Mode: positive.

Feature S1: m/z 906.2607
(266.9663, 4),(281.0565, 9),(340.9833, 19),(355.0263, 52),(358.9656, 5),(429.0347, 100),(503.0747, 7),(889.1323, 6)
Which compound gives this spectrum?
Likely siloxane background ion. This scan alone may not settle the call. Estimated probability 0.93. RT 1448 s.

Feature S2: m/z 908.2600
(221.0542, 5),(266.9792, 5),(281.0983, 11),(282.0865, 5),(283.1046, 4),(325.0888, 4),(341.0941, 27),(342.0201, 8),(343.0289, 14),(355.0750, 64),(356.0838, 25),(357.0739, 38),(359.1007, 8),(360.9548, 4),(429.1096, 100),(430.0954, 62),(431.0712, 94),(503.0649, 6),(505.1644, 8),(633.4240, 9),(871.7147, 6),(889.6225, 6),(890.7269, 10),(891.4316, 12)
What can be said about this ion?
Likely siloxane background ion. This scan alone may not settle the call. Estimated probability 0.93. RT 1449 s.

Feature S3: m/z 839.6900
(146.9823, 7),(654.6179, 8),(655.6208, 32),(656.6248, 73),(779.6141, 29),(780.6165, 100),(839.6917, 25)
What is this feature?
A weak lead: SM 42:1;O2, C47H95N2O6P, [M+Na]+. What was isolated is the M+2 isotope of that ion. Estimated probability 0.68. RT 1455 s.

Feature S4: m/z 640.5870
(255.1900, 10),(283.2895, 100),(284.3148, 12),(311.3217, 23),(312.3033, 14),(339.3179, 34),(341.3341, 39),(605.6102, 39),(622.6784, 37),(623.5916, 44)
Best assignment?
Ion formula probably C39H78NO5+. This scan alone may not settle the call. Much of the strong signal is not assigned to this ion. RT 1458 s.

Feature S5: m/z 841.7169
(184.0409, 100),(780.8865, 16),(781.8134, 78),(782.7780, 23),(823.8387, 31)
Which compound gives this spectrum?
Composition C49H98N2O6P+; not identified further. This scan alone may not settle the call. Much of the strong signal is not assigned to this ion. RT 1459 s.

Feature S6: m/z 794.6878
(264.2877, 54),(602.6093, 4),(614.6220, 100) = C42H80NO+ (C6H12O6 lost),(616.6296, 15),(632.6429, 29)
Identity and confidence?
Likely the lipid HexCer 42:1;O2 (C48H93NO8, [M+H-H2O]+). This scan alone may not settle the call. Estimated probability 0.86. RT 1465 s.

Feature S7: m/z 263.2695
(104.9923, 6),(132.1386, 100) = C7H18NO+ (C7H17NO lost)
What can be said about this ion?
Ion formula probably C14H35N2O2+. Estimated probability 0.74. RT 1472 s.

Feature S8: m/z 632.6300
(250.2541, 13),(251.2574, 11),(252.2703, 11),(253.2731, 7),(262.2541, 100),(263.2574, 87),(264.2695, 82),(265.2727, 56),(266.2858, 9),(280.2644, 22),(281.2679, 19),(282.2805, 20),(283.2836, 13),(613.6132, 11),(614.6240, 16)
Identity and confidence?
Likely inorganic or metal-containing ion. This scan alone may not settle the call. Estimated probability 0.76. RT 1473 s.

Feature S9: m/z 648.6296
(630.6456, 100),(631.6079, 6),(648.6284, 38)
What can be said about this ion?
Ion formula probably C42H82NO3+. This scan alone may not settle the call. Much of the strong signal is not assigned to this ion. RT 1476 s.

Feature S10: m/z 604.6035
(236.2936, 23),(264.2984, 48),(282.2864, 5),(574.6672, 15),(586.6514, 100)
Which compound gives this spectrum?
Composition C40H78NO2+; not identified further. This scan alone may not settle the call. Much of the strong signal is not assigned to this ion. RT 1477 s.

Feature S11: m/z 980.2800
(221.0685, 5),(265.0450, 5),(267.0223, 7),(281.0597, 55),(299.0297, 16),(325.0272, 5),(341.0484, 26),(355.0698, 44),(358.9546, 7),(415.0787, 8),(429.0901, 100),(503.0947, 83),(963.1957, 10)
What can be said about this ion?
Likely siloxane background ion. This scan alone may not settle the call. Estimated probability 0.93. RT 1478 s.

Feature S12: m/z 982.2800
(221.0983, 7),(249.0533, 4),(251.0278, 8),(265.0488, 6) = C16H9O4+,(267.0084, 12),(269.0340, 8),(281.0408, 87),(282.0444, 28),(283.0245, 28),(284.9956, 6) = C3H9O15+,(299.0151, 28),(300.0484, 11) = C12H12O9+•,(301.1420, 7),(325.0334, 5) = C17H9O7+,(327.0071, 7),(341.0194, 34) = C6H13O16+,(342.1160, 19),(343.0158, 17) = C9H11O14+,(355.0955, 61) = C23H15O4+,(356.1129, 27) = C19H18NO6+,(357.1413, 27) = C13H25O11+,(359.0710, 11),(360.0639, 5),(360.9659, 7),(415.0480, 11),(416.1876, 6) = C26H26NO4+,(417.1386, 4) = C18H25O11+,(429.0826, 100) = C21H17O10+,(430.1288, 70) = C25H20NO6+,(431.1039, 81) = C14H23O15+,(503.1464, 73),(504.1226, 50),(505.1008, 81),(964.3353, 5),(965.3325, 16)
What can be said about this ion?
Ion formula probably C43H52NO25+. This scan alone may not settle the call. Estimated probability 0.74. RT 1478 s.

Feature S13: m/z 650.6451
(266.2851, 17) = C18H36N+,(284.2957, 34) = C18H38NO+,(302.3062, 8) = C18H40NO2+,(614.6253, 7) = C42H80NO+ (2 H2O lost),(632.6361, 100) = C42H82NO2+ (H2O lost),(650.6468, 8) = precursor
What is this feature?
A weak lead: Cer 42:1;O2, C42H83NO3, [M+H]+. Estimated probability 0.67. RT 1484 s.

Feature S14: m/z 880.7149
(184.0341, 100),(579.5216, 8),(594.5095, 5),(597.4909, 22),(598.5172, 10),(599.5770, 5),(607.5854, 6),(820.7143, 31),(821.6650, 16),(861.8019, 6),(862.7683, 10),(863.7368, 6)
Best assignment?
Composition C52H99NO7P+; not identified further. This scan alone may not settle the call. RT 1492 s.

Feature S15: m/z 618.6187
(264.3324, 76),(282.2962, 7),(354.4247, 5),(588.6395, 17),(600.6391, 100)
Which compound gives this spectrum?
Ion formula probably C41H80NO2+. This scan alone may not settle the call. Much of the strong signal is not assigned to this ion. RT 1494 s.

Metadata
Instrument: LTQ Velos ETD
Sample: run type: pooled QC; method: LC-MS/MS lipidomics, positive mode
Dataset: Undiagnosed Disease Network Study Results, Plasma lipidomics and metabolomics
